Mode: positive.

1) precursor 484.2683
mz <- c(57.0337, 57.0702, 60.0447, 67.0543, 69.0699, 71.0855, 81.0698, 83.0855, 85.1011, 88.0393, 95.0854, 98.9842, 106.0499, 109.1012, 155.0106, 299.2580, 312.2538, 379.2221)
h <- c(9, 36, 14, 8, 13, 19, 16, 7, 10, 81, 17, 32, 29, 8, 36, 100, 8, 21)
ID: Tentatively the lipid LPS 15:0 (C21H42NO9P, [M+H]+). Confidence 0.60. Eluted at 446 s.
Peak assignments: m/z 57.0337 C3H5O+ | m/z 57.0702 C4H9+ | m/z 60.0447 C2H6NO+ | m/z 67.0543 C5H7+ | m/z 69.0699 C5H9+ | m/z 71.0855 C5H11+ | m/z 81.0698 C6H9+ | m/z 83.0855 C6H11+ | m/z 85.1011 C6H13+ | m/z 88.0393 C3H6NO2+ | m/z 95.0854 C7H11+ | m/z 98.9842 H4O4P+ | m/z 106.0499 C3H8NO3+ | m/z 109.1012 C8H13+ | m/z 155.0106 C3H8O5P+ | m/z 299.2580 C18H35O3+ | m/z 312.2538 C18H34NO3+

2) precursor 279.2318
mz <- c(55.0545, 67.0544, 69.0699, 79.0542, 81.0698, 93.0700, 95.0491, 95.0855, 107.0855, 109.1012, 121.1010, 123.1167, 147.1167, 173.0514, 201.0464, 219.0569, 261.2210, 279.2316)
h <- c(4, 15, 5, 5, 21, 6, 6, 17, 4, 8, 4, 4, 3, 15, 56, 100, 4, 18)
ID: Composition C18H31O2+; not identified further. Eluted at 447 s.

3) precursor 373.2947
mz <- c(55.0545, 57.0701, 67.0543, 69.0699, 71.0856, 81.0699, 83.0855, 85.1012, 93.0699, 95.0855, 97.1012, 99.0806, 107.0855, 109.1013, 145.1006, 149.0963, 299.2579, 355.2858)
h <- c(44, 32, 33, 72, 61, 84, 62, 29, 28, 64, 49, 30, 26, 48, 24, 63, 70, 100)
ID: Likely the lipid MG 18:1;O (C21H40O5, [M+H]+). Confidence 0.87. Eluted at 448 s.
Peak assignments: m/z 55.0545 C4H7+ | m/z 57.0701 C4H9+ | m/z 67.0543 C5H7+ | m/z 69.0699 C5H9+ | m/z 71.0856 C5H11+ | m/z 81.0699 C6H9+ | m/z 83.0855 C6H11+ | m/z 85.1012 C6H13+ | m/z 93.0699 C7H9+ | m/z 95.0855 C7H11+ | m/z 97.1012 C7H13+ | m/z 99.0806 C6H11O+ | m/z 107.0855 C8H11+ | m/z 109.1013 C8H13+ | m/z 145.1006 C11H13+ | m/z 149.0963 C10H13O+ | m/z 299.2579 C18H35O3+ (C3H6O2 lost) | m/z 355.2858 C21H39O4+ (H2O lost)

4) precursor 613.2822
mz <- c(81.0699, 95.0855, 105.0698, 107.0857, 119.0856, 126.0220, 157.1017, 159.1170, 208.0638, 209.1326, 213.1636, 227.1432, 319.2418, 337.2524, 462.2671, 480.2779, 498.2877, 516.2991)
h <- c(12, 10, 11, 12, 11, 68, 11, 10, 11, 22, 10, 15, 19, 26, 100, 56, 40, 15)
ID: Composition C26H49N2O10S2+; not identified further. Likely class: Steroids and steroid derivatives. Confidence 0.97. Eluted at 449 s.
Peak assignments: m/z 81.0699 C6H9+ | m/z 95.0855 C7H11+ | m/z 105.0698 C8H9+ | m/z 107.0857 C8H11+ | m/z 119.0856 C9H11+ | m/z 126.0220 C2H8NO3S+ | m/z 157.1017 C12H13+ | m/z 159.1170 C12H15+ | m/z 208.0638 C7H14NO4S+ | m/z 213.1636 C16H21+ | m/z 227.1432 C16H19O+ | m/z 516.2991 C26H46NO7S+ (H3NO3S lost)

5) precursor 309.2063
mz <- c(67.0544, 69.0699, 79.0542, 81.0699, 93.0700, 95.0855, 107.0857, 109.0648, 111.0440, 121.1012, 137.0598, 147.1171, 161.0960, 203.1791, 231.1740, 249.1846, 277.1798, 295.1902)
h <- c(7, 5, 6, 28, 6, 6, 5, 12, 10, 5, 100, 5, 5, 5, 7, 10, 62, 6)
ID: C18H29O4+; most likely C18H28O4 as [M+H]+. No structure assigned. Confidence 0.79. Eluted at 449 s.
Peak assignments: m/z 67.0544 C5H7+ | m/z 69.0699 C5H9+ | m/z 79.0542 C6H7+ | m/z 81.0699 C6H9+ | m/z 93.0700 C7H9+ | m/z 95.0855 C7H11+ | m/z 107.0857 C8H11+ | m/z 109.0648 C7H9O+ | m/z 111.0440 C6H7O2+ | m/z 121.1012 C9H13+ | m/z 137.0598 C8H9O2+ | m/z 147.1171 C11H15+ | m/z 161.0960 C11H13O+ | m/z 203.1791 C15H23+ | m/z 231.1740 C16H23O+ (C2H6O3 lost) | m/z 249.1846 C16H25O2+ (C2H4O2 lost) | m/z 277.1798 C17H25O3+ (CH4O lost) | m/z 295.1902 C17H27O4+ (CH2 lost)

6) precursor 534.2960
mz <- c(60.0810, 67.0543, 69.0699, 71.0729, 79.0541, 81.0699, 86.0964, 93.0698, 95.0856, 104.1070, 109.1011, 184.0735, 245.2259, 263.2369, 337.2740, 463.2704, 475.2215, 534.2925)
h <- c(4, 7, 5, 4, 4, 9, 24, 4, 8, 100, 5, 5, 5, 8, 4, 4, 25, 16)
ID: Likely the lipid LPC 16:0 (C24H50NO7P, [M+K]+). Confidence 0.76. Eluted at 449 s.
Peak assignments: m/z 60.0810 C3H10N+ | m/z 67.0543 C5H7+ | m/z 69.0699 C5H9+ | m/z 81.0699 C6H9+ | m/z 86.0964 C5H12N+ | m/z 95.0856 C7H11+ | m/z 104.1070 C5H14NO+ | m/z 109.1011 C8H13+ | m/z 245.2259 C18H29+ | m/z 263.2369 C18H31O+ | m/z 475.2215 C21H41KO7P+ (C3H9N lost) | m/z 534.2925 C24H50KNO7P+ precursor

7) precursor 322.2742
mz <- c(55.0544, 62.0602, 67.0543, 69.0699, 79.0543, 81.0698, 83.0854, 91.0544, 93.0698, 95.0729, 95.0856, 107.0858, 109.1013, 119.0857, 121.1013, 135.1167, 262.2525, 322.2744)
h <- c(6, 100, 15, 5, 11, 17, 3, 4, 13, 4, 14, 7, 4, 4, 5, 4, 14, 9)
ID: Tentatively the lipid NAE 18:3 (C20H35NO2, [M+H]+). Confidence 0.96. Eluted at 450 s.
Peak assignments: m/z 55.0544 C4H7+ | m/z 62.0602 C2H8NO+ | m/z 67.0543 C5H7+ | m/z 69.0699 C5H9+ | m/z 79.0543 C6H7+ | m/z 81.0698 C6H9+ | m/z 91.0544 C7H7+ | m/z 93.0698 C7H9+ | m/z 95.0856 C7H11+ | m/z 107.0858 C8H11+ | m/z 109.1013 C8H13+ | m/z 121.1013 C9H13+ | m/z 262.2525 C18H32N+ (C2H4O2 lost) | m/z 322.2744 C20H36NO2+ precursor

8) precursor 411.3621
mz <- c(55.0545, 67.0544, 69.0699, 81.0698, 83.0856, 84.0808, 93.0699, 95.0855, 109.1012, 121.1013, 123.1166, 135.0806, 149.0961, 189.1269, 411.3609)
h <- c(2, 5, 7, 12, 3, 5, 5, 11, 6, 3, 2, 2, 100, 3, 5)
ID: C29H47O+; most likely C29H46O as [M+H]+. No structure assigned. Likely class: Prenol lipids. Confidence 0.83. Eluted at 453 s.
Peak assignments: m/z 67.0544 C5H7+ | m/z 69.0699 C5H9+ | m/z 81.0698 C6H9+ | m/z 93.0699 C7H9+ | m/z 95.0855 C7H11+ | m/z 109.1012 C8H13+ | m/z 149.0961 C10H13O+ | m/z 411.3609 C29H47O+ precursor
Ranked candidates for C29H46O [M+H]+: CC(C)=CCCC(C)CCCC(C)=CCCC1(C)CCc2cc(C)c(C)c(C)c2O1 13% | CC(C)=CCCC(C)=CCCC(C)CCCC1(C)CCc2c(C)cc(C)c(C)c2O1 (in silico) 7% | something else 80%

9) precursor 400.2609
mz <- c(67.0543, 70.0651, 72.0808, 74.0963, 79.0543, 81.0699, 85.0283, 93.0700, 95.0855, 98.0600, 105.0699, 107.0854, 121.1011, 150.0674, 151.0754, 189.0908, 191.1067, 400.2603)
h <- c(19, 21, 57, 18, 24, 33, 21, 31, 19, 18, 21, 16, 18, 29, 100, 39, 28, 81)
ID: Candidate ion formulas, none certain: C21H39NO4P+ (score 0.58, explains 100%); C23H34N3O3+ (score 0.40, explains 100%). The first would be C21H38NO4P as [M+H]+. Assuming C21H39NO4P+: fragments: 121.1011 C9H13+, 107.0854 C8H11+, 105.0699 C8H9+, 98.0600 C5H8NO+, 95.0855 C7H11+, 93.0700 C7H9+, 81.0699 C6H9+, 79.0543 C6H7+, 74.0963 C4H12N+, 72.0808 C4H10N+, 70.0651 C4H8N+, 67.0543 C5H7+. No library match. Eluted at 453 s.

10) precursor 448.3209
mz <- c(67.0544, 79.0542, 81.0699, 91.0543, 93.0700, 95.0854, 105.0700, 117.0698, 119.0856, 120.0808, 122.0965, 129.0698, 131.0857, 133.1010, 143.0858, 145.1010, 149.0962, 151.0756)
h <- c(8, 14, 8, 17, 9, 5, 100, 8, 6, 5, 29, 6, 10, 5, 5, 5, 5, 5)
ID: C30H42NO2+; most likely C30H41NO2 as [M+H]+. No structure assigned. Likely class: Fatty Acyls. Confidence 0.80. Eluted at 455 s.
Peak assignments: m/z 67.0544 C5H7+ | m/z 79.0542 C6H7+ | m/z 81.0699 C6H9+ | m/z 91.0543 C7H7+ | m/z 93.0700 C7H9+ | m/z 95.0854 C7H11+ | m/z 105.0700 C8H9+ | m/z 117.0698 C9H9+ | m/z 119.0856 C9H11+ | m/z 120.0808 C8H10N+ | m/z 122.0965 C8H12N+ | m/z 129.0698 C10H9+ | m/z 131.0857 C10H11+ | m/z 133.1010 C10H13+ | m/z 143.0858 C11H11+ | m/z 145.1010 C11H13+ | m/z 149.0962 C10H13O+ | m/z 151.0756 C9H11O2+

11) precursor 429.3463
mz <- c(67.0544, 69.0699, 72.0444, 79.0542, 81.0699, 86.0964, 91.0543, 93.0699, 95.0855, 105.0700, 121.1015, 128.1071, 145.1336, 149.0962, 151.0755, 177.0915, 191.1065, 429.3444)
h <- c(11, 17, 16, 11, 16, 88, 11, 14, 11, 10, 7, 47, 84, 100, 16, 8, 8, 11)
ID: Fragments with one fitting formula: 149.0962 C10H13O+, 145.1336 C7H17N2O+, 128.1071 C7H14NO+, 121.1015 C9H13+, 105.0700 C8H9+, 95.0855 C7H11+, 93.0699 C7H9+, 91.0543 C7H7+, 86.0964 C5H12N+, 81.0699 C6H9+, 79.0542 C6H7+, 72.0444 C3H6NO+, 69.0699 C5H9+, 67.0544 C5H7+. Candidate ion formulas, none certain: C27H45N2O2+ (score 0.24, explains 100%). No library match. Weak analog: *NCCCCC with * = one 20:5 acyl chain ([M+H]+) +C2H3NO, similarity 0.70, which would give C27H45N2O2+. Eluted at 456 s.

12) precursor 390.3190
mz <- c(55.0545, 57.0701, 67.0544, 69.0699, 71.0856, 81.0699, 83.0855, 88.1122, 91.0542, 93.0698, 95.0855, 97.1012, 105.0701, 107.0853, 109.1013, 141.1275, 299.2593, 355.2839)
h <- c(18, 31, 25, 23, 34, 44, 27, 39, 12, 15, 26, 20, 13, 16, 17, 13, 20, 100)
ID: Fragments with one fitting formula: 141.1275 C9H17O+, 109.1013 C8H13+, 107.0853 C8H11+, 105.0701 C8H9+, 97.1012 C7H13+, 95.0855 C7H11+, 93.0698 C7H9+, 91.0542 C7H7+, 88.1122 C5H14N+, 83.0855 C6H11+, 81.0699 C6H9+, 71.0856 C5H11+, 69.0699 C5H9+, 67.0544 C5H7+, 57.0701 C4H9+, 55.0545 C4H7+. Formula: undetermined. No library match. Eluted at 457 s.

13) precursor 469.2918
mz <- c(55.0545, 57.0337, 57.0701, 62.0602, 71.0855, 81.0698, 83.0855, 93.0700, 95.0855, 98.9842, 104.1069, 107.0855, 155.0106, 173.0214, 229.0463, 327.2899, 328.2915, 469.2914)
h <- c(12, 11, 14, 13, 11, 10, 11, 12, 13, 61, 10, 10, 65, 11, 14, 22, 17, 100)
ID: Fragments with one fitting formula: 107.0855 C8H11+, 104.1069 C5H14NO+, 95.0855 C7H11+, 93.0700 C7H9+, 83.0855 C6H11+, 81.0698 C6H9+, 71.0855 C5H11+, 62.0602 C2H8NO+, 57.0701 C4H9+, 57.0337 C3H5O+, 55.0545 C4H7+. Formula: undetermined. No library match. Eluted at 458 s.

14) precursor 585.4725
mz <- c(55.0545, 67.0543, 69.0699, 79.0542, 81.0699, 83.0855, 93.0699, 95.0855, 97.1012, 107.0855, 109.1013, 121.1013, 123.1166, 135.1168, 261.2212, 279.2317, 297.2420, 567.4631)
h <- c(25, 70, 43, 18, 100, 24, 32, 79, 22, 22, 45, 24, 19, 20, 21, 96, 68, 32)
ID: Tentative composition C34H65O7+. Eluted at 461 s.
Peak assignments: m/z 55.0545 C4H7+ | m/z 67.0543 C5H7+ | m/z 69.0699 C5H9+ | m/z 79.0542 C6H7+ | m/z 81.0699 C6H9+ | m/z 83.0855 C6H11+ | m/z 93.0699 C7H9+ | m/z 95.0855 C7H11+ | m/z 97.1012 C7H13+ | m/z 107.0855 C8H11+ | m/z 109.1013 C8H13+ | m/z 121.1013 C9H13+ | m/z 123.1166 C9H15+ | m/z 135.1168 C10H15+ | m/z 261.2212 C18H29O+ | m/z 279.2317 C18H31O2+ | m/z 297.2420 C18H33O3+ | m/z 567.4631 C34H63O6+ (H2O lost)

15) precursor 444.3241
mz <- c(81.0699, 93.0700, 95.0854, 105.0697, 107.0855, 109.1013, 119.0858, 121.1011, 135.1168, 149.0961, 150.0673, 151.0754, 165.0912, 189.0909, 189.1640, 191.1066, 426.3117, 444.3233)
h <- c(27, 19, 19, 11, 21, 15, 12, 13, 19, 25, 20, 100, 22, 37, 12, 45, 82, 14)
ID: Mass differences fit H2O to 426.3117. Candidate ion formulas, none certain: C24H47NO4P+ (score 0.64, explains 100%); C26H42N3O3+ (score 0.15, explains 100%). The first would be C24H46NO4P as [M+H]+. Assuming C24H47NO4P+: main product ions: 426.3117 C24H45NO3P+, 189.1640 C14H21+, 149.0961 C10H13O+, 135.1168 C10H15+, 121.1011 C9H13+, 119.0858 C9H11+, 109.1013 C8H13+, 107.0855 C8H11+, 105.0697 C8H9+, 95.0854 C7H11+, 93.0700 C7H9+, 81.0699 C6H9+. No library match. Eluted at 462 s.

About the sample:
Source: Mus musculus
MS platform: Q Exactive
Material: feces
Strain: C57BL/6J
Method: Q Exactive
Title: Hyperglycemic Gut Antibiotic Resilience
